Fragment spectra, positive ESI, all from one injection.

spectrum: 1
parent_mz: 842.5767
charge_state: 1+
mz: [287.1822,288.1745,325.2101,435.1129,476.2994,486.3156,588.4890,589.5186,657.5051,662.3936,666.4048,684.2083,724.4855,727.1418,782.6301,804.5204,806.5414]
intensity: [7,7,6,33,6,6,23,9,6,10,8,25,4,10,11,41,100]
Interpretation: Ion formula probably C50H76N5O6+. This ion alone may not settle the call. It comes off at 865 s.

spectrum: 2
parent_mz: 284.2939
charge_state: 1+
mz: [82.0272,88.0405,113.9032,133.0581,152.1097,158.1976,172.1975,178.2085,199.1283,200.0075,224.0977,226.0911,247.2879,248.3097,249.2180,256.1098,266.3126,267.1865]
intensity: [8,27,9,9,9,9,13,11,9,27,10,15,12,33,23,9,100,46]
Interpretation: Ion formula probably C18H38NO+. It comes off at 848 s.

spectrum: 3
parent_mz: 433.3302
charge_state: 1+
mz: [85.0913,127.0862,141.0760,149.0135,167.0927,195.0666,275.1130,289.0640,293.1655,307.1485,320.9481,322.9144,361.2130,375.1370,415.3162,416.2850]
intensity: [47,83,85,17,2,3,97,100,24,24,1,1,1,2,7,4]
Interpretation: Ion formula probably C27H45O4+. This scan alone may not settle the call. Some main peaks are unassigned, so the spectrum may be mixed. It comes off at 878 s.

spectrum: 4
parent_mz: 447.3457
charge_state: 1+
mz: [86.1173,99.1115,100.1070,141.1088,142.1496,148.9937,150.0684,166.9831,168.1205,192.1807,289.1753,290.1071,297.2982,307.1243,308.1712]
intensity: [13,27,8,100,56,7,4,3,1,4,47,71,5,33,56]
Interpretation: Ion formula probably C28H47O4+. This scan alone may not settle the call. Some main peaks are unassigned, so the spectrum may be mixed. It comes off at 907 s.

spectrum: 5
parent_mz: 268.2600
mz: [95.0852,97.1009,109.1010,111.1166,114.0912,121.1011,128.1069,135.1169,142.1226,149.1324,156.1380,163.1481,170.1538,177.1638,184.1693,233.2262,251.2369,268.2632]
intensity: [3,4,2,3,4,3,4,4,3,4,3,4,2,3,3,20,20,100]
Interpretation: Ion C17H34NO+, likely [M+H]+ of C17H33NO; structure open. Confidence 0.75. It comes off at 839 s.
Peaks:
268.2632 C17H34NO+ precursor
251.2369 C17H31O+ loss of NH3
233.2262 C17H29+ loss of H2O + NH3
184.1693 C11H22NO+ loss of C6H12
170.1538 C10H20NO+ loss of C7H14
156.1380 C9H18NO+
142.1226 C8H16NO+
135.1169 C10H15+
128.1069 C7H14NO+
121.1011 C9H13+
114.0912 C6H12NO+
111.1166 C8H15+
109.1010 C8H13+
97.1009 C7H13+
95.0852 C7H11+

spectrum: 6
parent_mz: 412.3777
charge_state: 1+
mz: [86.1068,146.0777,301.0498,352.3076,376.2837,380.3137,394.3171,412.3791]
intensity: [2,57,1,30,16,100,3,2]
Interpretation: Composition C25H50NO3+; not identified further. This scan alone may not settle the call. Some main peaks are unassigned, so the spectrum may be mixed. It comes off at 837 s.

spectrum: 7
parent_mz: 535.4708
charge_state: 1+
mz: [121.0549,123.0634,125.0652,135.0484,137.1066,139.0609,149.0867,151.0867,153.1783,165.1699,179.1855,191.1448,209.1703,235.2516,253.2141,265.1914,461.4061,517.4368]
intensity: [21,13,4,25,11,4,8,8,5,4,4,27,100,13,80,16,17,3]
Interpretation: Composition C34H63O4+; not identified further. This scan alone may not settle the call. It comes off at 846 s.

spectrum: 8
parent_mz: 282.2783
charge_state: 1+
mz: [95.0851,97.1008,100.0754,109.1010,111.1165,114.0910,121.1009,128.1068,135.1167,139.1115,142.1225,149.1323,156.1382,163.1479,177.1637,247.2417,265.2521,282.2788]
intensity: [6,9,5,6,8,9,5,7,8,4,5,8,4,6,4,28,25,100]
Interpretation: Tentatively the lipid FA 18:1 amide (C18H35NO, [M+H]+). Confidence 0.53. It comes off at 834 s.
Peaks:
282.2788 C18H36NO+ precursor
265.2521 C18H33O+ loss of NH3
247.2417 C18H31+ loss of H2O + NH3
156.1382 C9H18NO+
149.1323 C11H17+
142.1225 C8H16NO+
139.1115 C9H15O+
135.1167 C10H15+
128.1068 C7H14NO+
121.1009 C9H13+
114.0910 C6H12NO+
111.1165 C8H15+
109.1010 C8H13+
100.0754 C5H10NO+
97.1008 C7H13+
95.0851 C7H11+

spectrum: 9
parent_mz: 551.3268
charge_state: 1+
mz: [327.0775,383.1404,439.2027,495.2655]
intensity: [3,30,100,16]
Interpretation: Tentatively bis(2,4-ditert-butylphenyl) phenyl phosphate, CC(C)(C)c1ccc(OP(=O)(Oc2ccccc2)Oc2ccc(C(C)(C)C)cc2C(C)(C)C)c(C(C)(C)C)c1 (C34H47O4P, [M+H]+). Confidence 0.55. It comes off at 903 s.
Structure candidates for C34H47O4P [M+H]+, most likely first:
0.55 bis(2,4-ditert-butylphenyl) phenyl phosphate, CC(C)(C)c1ccc(OP(=O)(Oc2ccccc2)Oc2ccc(C(C)(C)C)cc2C(C)(C)C)c(C(C)(C)C)c1
0.45 none of these
Peaks:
495.2655 C30H40O4P+ loss of C4H8
439.2027 C26H32O4P+
383.1404 C22H24O4P+

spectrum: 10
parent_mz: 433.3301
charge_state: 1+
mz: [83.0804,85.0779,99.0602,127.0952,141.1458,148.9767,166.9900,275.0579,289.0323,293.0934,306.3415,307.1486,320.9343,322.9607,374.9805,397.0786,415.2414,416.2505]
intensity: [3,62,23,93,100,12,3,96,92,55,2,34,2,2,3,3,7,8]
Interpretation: Composition C27H45O4+; not identified further. This scan alone may not settle the call. Some main peaks are unassigned, so the spectrum may be mixed. It comes off at 847 s.

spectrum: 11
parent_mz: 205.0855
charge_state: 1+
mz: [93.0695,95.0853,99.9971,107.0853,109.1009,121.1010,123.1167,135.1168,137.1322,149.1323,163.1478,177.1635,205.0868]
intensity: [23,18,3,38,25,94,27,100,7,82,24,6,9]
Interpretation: Composition C12H13O3+; not identified further. It comes off at 833 s.

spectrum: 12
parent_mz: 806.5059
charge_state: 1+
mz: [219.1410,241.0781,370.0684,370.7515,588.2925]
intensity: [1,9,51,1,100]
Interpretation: Ion formula probably C48H69N3NaO6+. This scan alone may not settle the call. It comes off at 877 s.

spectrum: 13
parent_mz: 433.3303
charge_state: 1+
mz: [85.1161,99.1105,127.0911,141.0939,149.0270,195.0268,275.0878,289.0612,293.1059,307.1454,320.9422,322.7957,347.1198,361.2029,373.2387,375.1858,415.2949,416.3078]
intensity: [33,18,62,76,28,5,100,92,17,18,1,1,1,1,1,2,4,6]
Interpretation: Ion formula probably C27H45O4+. This scan alone may not settle the call. Some main peaks are unassigned, so the spectrum may be mixed. It comes off at 899 s.

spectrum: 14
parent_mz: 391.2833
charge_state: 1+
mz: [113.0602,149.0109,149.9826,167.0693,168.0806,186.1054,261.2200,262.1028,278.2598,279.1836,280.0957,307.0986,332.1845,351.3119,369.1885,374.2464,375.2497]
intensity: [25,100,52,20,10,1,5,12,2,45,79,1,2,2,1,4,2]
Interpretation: Ion formula probably C24H39O4+. Some main peaks are unassigned, so the spectrum may be mixed. It comes off at 862 s.

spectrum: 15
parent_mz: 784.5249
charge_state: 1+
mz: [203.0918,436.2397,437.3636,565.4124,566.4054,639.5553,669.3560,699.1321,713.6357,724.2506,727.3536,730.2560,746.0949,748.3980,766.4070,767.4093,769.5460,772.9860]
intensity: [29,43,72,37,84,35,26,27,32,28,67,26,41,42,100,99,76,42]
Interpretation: Ion formula probably C48H70N3O6+. This ion alone may not settle the call. It comes off at 872 s.

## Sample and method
Mass spectrometer: LTQ Velos ETD
Run type: pooled QC
Method: LC-MS/MS lipidomics, positive mode
Project: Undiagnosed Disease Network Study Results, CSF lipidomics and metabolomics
